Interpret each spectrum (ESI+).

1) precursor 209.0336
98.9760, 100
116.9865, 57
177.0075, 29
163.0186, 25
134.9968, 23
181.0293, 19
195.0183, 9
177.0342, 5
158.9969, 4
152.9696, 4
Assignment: Reads as calcium adduct ion (CaC5H13O6+). Elutes at 21.3 min.

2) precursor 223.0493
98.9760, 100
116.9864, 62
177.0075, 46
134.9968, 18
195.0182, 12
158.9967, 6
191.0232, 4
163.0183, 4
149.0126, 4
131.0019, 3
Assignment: Reads as calcium adduct ion (CaC6H15O6+). Elutes at 21.3 min.

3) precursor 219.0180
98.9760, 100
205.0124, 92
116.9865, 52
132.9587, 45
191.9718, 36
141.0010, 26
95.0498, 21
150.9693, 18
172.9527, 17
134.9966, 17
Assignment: Reads as calcium adduct ion (CaC7H10NO3Na+). Elutes at 21.3 min.

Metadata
Sample origin: Pseudomonas monteilii
Mass spectrometer: Q Exactive
Preparation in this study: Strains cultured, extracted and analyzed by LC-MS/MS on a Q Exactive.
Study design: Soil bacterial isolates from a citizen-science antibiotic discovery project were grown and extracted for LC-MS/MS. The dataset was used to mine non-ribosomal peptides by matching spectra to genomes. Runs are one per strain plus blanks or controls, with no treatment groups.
Sample: strain: AAU-SR45B
Data set: Tiny Earth JGI strains Batch 1
Keywords: Tiny Earth, JGI, Antibiotic Discovery
